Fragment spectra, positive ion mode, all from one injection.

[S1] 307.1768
177.054 / 100 <C10H9O3+>, 145.028 / 38 <C9H5O2+>, 178.058 / 10, 307.176 / 6 <precursor>, 117.033 / 6 <C8H5O+>
Call: C15H23N4O3+; most likely C15H22N4O3 as [M+H]+. No structure assigned. Class: Cinnamic acids and derivatives. Retention time: 192 s.
Candidates for C15H22N4O3 [M+H]+, with the chance of each: Feruloyl agmatine, COc1cc(C=CC(=O)NCCCCNC(=N)N)ccc1O (0.30) | something else (0.70)

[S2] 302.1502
159.092 / 100 <C10H11N2+>, 132.081 / 48 <C9H10N+>, 170.059 / 20 <C11H8NO+>, 160.096 / 15, 130.065 / 14 <C9H8N+>, 142.065 / 11 <C10H8N+>, 144.082 / 10 <C10H10N+>, 285.123 / 6 <C16H17N2O3+ loss of NH3>, 116.071 / 6 <C5H10NO2+>, 171.065 / 6
114.054 / 5 <C5H8NO2+>, 110.073 / 5, 133.083 / 4, 142.122 / 4 <C8H16NO+>
Call: Likely trp-pro, NC(Cc1c[nH]c2ccccc12)C(=O)N1CCCC1C(=O)O or a close isomer (C16H19N3O3, [M+H]+). Class: Carboxylic acids and derivatives. Retention time: 195 s.
Candidates for C16H19N3O3 [M+H]+, with the chance of each: trp-pro, NC(Cc1c[nH]c2ccccc12)C(=O)N1CCCC1C(=O)O (0.85) | something else (0.15)

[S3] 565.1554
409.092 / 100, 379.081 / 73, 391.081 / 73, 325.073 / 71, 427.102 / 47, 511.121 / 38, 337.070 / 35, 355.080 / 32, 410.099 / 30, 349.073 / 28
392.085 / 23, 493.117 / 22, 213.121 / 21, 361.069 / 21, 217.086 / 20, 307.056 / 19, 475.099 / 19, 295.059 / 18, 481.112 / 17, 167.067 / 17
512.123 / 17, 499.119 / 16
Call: Ion formula C26H29O14+; adduct and structure open. Retention time: 209 s.

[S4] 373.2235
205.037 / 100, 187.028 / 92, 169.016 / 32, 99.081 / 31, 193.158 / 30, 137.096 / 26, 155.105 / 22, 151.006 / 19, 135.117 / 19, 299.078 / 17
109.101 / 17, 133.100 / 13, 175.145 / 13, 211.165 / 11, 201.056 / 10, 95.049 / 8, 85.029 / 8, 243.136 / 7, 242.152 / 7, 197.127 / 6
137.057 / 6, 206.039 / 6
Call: Ion formula C19H33O7+; adduct and structure open. This scan alone may not settle the call. Much of the strong signal is not assigned to this ion. Retention time: 213 s.

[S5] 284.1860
225.112 / 100 <C12H17O4+ loss of C3H9N>, 152.084 / 34, 135.080 / 31 <C9H11O+>, 137.059 / 30, 201.053 / 15, 226.114 / 12, 205.041 / 8, 179.108 / 7 <C11H15O2+>, 107.086 / 7 <C8H11+>, 187.028 / 6
206.045 / 5, 95.049 / 5 <C6H7O+>, 153.090 / 4, 135.042 / 4, 175.056 / 4, 191.050 / 4
Call: Best ion formula, uncertain: C15H26NO4+. This ion alone may not settle the call. Retention time: 217 s.

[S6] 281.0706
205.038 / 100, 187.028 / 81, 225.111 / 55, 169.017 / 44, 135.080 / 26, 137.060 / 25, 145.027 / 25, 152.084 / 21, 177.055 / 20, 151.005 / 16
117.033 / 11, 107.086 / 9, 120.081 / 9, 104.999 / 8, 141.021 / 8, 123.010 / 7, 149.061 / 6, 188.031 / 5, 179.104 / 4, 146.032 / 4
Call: Probably not a sample metabolite as such: calcium adduct ion, CaC12H17O5+. This scan alone may not settle the call. Retention time: 217 s.

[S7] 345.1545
175.075 / 100 <C11H11O2+>, 137.059 / 97 <C8H9O2+>, 147.081 / 20 <C10H11O+>, 176.079 / 12, 131.049 / 12 <C9H7O+>, 163.075 / 11 <C10H11O2+>, 132.056 / 11 <C9H8O+•>, 160.051 / 10 <C10H8O2+•>, 138.063 / 9, 119.085 / 6 <C9H11+>
129.069 / 5 <C10H9+>, 186.067 / 5, 122.035 / 5
Call: Ion formula C16H25O8+; adduct and structure open. This scan alone may not settle the call. Retention time: 224 s.

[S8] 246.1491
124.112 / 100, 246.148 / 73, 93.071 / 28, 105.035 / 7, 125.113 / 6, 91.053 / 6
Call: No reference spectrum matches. Formula candidates: C15H20NO2+ 0.74. If right, neutral C15H19NO2, [M+H]+. Assuming C15H20NO2+: peaks explained: 124.112 C8H14N+, 91.053 C7H7+. Retention time: 225 s.

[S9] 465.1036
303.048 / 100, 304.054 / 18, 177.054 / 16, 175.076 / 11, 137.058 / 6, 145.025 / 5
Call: Ion formula C21H21O12+; adduct and structure open. Retention time: 230 s.

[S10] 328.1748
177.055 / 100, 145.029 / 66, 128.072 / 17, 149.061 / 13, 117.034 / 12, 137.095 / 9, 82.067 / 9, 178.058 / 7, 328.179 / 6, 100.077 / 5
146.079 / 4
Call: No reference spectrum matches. Formula candidates: C16H26NO6+ 0.27. Retention time: 232 s.

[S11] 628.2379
175.075 / 100 <C11H11O2+>, 137.060 / 51 <C8H9O2+>, 163.075 / 27 <C10H11O2+>, 176.078 / 13, 325.144 / 13 <C20H21O4+>, 268.081 / 11 <C12H14NO6+>, 124.039 / 8 <C6H6NO2+>, 343.154 / 6 <C20H23O5+>, 138.064 / 4
Call: C32H38NO12+; most likely C32H37NO12 as [M+H]+. No structure assigned. Retention time: 235 s.

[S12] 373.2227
135.117 / 100 <C10H15+>, 193.160 / 71, 211.169 / 67 <C13H23O2+>, 109.102 / 46 <C8H13+>, 151.147 / 42 <C11H19+>, 175.147 / 42 <C13H19+>, 137.097 / 32, 133.101 / 25 <C10H13+>, 119.086 / 18 <C9H11+>, 194.162 / 13
95.085 / 13 <C7H11+>, 151.113 / 13 <C10H15O+>, 121.100 / 12 <C9H13+>, 123.118 / 10, 165.162 / 10, 149.133 / 9 <C11H17+>, 110.103 / 9, 139.113 / 9, 107.086 / 9 <C8H11+>, 134.107 / 7
212.175 / 7, 123.081 / 7 <C8H11O+>
Call: C19H33O7+; most likely C19H32O7 as [M+H]+. No structure assigned. This scan alone may not settle the call. Retention time: 245 s.

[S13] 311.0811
156.077 / 100 <C6H10N3O2+>, 156.012 / 39 <C6H6NO2S+>, 108.044 / 37 <C6H6NO+>, 311.081 / 20 <precursor>, 92.050 / 19 <C6H6N+>, 245.104 / 12 <C12H13N4O2+ loss of H2O2S>, 154.061 / 12 <C6H8N3O2+>, 173.058 / 8, 218.023 / 8 <C6H8N3O4S+ loss of C6H7N>, 155.069 / 8
157.080 / 6, 230.080 / 5, 141.053 / 4
Call: Likely Sulfadimethoxine, COc1cc(NS(=O)(=O)c2ccc(N)cc2)nc(OC)n1 (C12H14N4O4S, [M+H]+). Class: Benzene and substituted derivatives. Retention time: 262 s.
Candidates for C12H14N4O4S [M+H]+, with the chance of each: Sulfadimethoxine, COc1cc(NS(=O)(=O)c2ccc(N)cc2)nc(OC)n1 (0.79) | sulphamoprine, COc1cc(OC)nc(NS(=O)(=O)c2ccc(N)cc2)n1 (0.09) | Sulfadoxine, COc1ncnc(NS(=O)(=O)c2ccc(N)cc2)c1OC (0.05) | something else (0.07)

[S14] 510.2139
177.054 / 100 <C10H9O3+ feruloyl acylium>, 121.066 / 43 <C8H9O+>, 201.055 / 30 <C12H9O3+>, 312.123 / 24 <C18H18NO4+>, 145.028 / 22 <C9H5O2+>, 325.107 / 21 <C19H17O5+>, 178.058 / 19, 314.133 / 11, 305.078 / 8, 137.060 / 8 <C8H9O2+>
355.118 / 8 <C20H19O6+>, 462.185 / 8, 151.075 / 8 <C9H11O2+>, 313.135 / 8, 463.194 / 7, 162.067 / 7, 287.131 / 7, 161.065 / 6, 202.058 / 6, 120.082 / 6 <C8H10N+>
146.031 / 6, 149.058 / 5
Call: Likely Erythro-canabisine H, COc1cc(C(O)C(CO)Oc2ccc(C=CC(=O)NCCc3ccc(O)cc3)cc2OC)ccc1O (C28H31NO8, [M+H]+). Retention time: 266 s.
Candidates for C28H31NO8 [M+H]+, with the chance of each: Erythro-canabisine H, COc1cc(C(O)C(CO)Oc2ccc(C=CC(=O)NCCc3ccc(O)cc3)cc2OC)ccc1O (0.73) | something else (0.27)

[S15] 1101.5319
269.226 / 100 <C20H29+>, 147.065 / 64 <C6H11O4+>, 287.237 / 63 <C20H31O+>, 309.118 / 41 <C12H21O9+>, 293.123 / 40 <C12H21O8+>, 129.055 / 36 <C6H9O3+>, 270.230 / 23, 273.097 / 18 <C12H17O7+>, 415.286 / 18 <C26H39O4+>, 175.147 / 15 <C13H19+>
213.164 / 14 <C16H21+>, 275.113 / 14 <C12H19O7+>, 288.240 / 13, 239.091 / 13 <C12H15O5+>, 161.132 / 13 <C12H17+>, 201.164 / 12 <C15H21+>, 433.294 / 12 <C26H41O5+>, 257.102 / 12 <C12H17O6+>, 163.060 / 12 <C6H11O5+>, 229.196 / 11 <C17H25+>
109.101 / 11 <C8H13+>, 147.116 / 11 <C11H15+>
Call: Tentatively C=CC(C)(CCC=C(CO)CCC=C(C)CCC=C(C)COC1OC(COC2OC(C)C(O)C(O)C2O)C(OC2OC(C)C(O)C(O)C2O)C(O)C1O)OC1OC(CO)C(OC2OC(CO)C(O)C(O)C2O)C(O)C1O or a related isomer (C50H84O26, [M+H]+). Class: Prenol lipids. Retention time: 277 s.
Candidates for C50H84O26 [M+H]+, with the chance of each: C=CC(C)(CCC=C(CO)CCC=C(C)CCC=C(C)COC1OC(COC2OC(C)C(O)C(O)C2O)C(OC2OC(C)C(O)C(O)C2O)C(O)C1O)OC1OC(CO)C(OC2OC(CO)C(O)C(O)C2O)C(O)C1O (0.08) | C=CC(C)(CCC=C(C)CCC=C(C)C(O)CC=C(C)COC1OC(COC2OC(C)C(O)C(O)C2O)C(OC2OC(C)C(O)C(O)C2O)C(O)C1O)OC1OC(CO)C(O)C(O)C1OC1OC(CO)C(O)C(O)C1O (0.06) | Capsianoside III, C=CC(C)(CCC=C(C)CCC=C(C)CCC=C(C)COC1OC(CO)C(O)C(O)C1OC1OC(COC2OC(C)C(O)C(O)C2O)C(O)C(O)C1O)OC1OC(CO)C(O)C(O)C1OC1OC(CO)C(O)C(O)C1O (0.03) | something else (0.83)

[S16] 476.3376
124.113 / 100 <C8H14N+>, 476.336 / 54 <precursor>, 142.122 / 38 <C8H16NO+>, 125.116 / 12, 238.142 / 9, 239.150 / 8, 458.329 / 5
Call: C28H46NO5+; most likely C28H45NO5 as [M+H]+. No structure assigned. Retention time: 279 s.

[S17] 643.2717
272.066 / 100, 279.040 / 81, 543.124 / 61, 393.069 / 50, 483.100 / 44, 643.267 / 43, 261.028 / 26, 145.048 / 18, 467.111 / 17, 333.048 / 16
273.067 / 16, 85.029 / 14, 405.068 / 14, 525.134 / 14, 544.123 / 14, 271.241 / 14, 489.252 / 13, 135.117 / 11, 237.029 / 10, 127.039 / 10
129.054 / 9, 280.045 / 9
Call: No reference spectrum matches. Formula: undetermined. By mass alone: 135.117 C10H15+, 127.039 C6H7O3+, 85.029 C4H5O2+. Retention time: 293 s.

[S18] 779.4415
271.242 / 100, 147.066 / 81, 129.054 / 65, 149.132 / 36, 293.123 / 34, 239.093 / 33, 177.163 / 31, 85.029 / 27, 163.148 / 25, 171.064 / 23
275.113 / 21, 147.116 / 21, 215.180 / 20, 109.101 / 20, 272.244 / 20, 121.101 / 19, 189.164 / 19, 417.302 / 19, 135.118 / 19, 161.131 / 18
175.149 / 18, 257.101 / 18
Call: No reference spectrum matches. Formula: undetermined. By mass alone: 163.148 C12H19+, 149.132 C11H17+, 147.116 C11H15+, 135.118 C10H15+, 121.101 C9H13+, 109.101 C8H13+. Retention time: 309 s.

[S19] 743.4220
271.241 / 100 <C20H31+>, 129.054 / 76 <C6H9O3+>, 417.299 / 58 <C26H41O4+>, 147.065 / 53 <C6H11O4+>, 149.131 / 37, 399.288 / 34 <C26H39O3+>, 381.280 / 27 <C26H37O2+>, 161.133 / 27 <C12H17+>, 159.116 / 26 <C12H15+>, 269.227 / 26 <C20H29+>
85.029 / 25 <C4H5O2+>, 215.180 / 25 <C16H23+>, 147.117 / 24 <C11H15+>, 293.123 / 22 <C12H21O8+>, 163.150 / 22, 109.101 / 21 <C8H13+>, 239.091 / 21 <C12H15O5+>, 145.100 / 21 <C11H13+>, 272.247 / 20, 275.114 / 20 <C12H19O7+>
189.165 / 19, 111.044 / 19 <C6H7O2+>
Call: C38H63O14+; most likely C38H62O14 as [M+H]+. No structure assigned. Retention time: 310 s.

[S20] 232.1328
204.101 / 100 <C12H14NO2+ loss of C2H4>, 189.078 / 33 <C11H11NO2+•>, 175.100 / 18 <C11H13NO+•>, 232.134 / 18 <precursor>, 205.105 / 11, 176.107 / 10 <C11H14NO+ loss of C3H4O>, 161.084 / 9, 162.091 / 6 <C10H12NO+ loss of C4H6O>, 135.103 / 6, 134.095 / 5
203.094 / 4, 174.090 / 4, 158.096 / 4 <C11H12N+ loss of C3H6O2>
Call: C14H18NO2+; most likely C14H17NO2 as [M+H]+. No structure assigned. Retention time: 314 s.
Candidates for C14H17NO2 [M+H]+, with the chance of each: 6-ethoxy-2,2,4-trimethylquinolin-8-one, CCOC1=CC(=O)C2=NC(C)(C)C=C(C)C2=C1 (0.17) | something else (0.83)

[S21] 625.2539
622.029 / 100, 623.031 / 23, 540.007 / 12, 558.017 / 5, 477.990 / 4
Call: Best ion formula, uncertain: C36H37N2O8+. Much of the strong signal is not assigned to this ion. Retention time: 323 s.

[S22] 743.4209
271.242 / 100 <C20H31+>, 129.055 / 89 <C6H9O3+>, 147.065 / 65 <C6H11O4+>, 417.300 / 56 <C26H41O4+>, 149.133 / 36 <C11H17+>, 85.029 / 34 <C4H5O2+>, 399.290 / 30 <C26H39O3+>, 135.117 / 28 <C10H15+>, 161.132 / 26 <C12H17+>, 215.179 / 25 <C16H23+>
269.226 / 25 <C20H29+>, 175.148 / 24 <C13H19+>, 272.246 / 23, 163.148 / 22 <C12H19+>, 201.164 / 22 <C15H21+>, 239.091 / 22 <C12H15O5+>, 109.101 / 20 <C8H13+>, 159.117 / 19 <C12H15+>, 381.279 / 19 <C26H37O2+>, 147.116 / 19 <C11H15+>
293.123 / 18 <C12H21O8+>, 275.112 / 18 <C12H19O7+>
Call: C38H63O14+; most likely C38H62O14 as [M+H]+. No structure assigned. Class: Prenol lipids. Retention time: 339 s.

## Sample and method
Source given for the study: food metagenome
Instrument: maXis
Study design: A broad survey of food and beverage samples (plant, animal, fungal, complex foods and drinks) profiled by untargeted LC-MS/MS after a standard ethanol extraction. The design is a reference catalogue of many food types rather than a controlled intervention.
Sample metadata: food category: food_source_plant; extract: ethanol-water (19:1); setting: solid material, frozen; material: Hot_pepper_sauce; method: C18 reverse phase UHPLC, ESI positive, Bruker maXis impact HD
Project: GFOP - Food - Beverage - Data set 1
Repository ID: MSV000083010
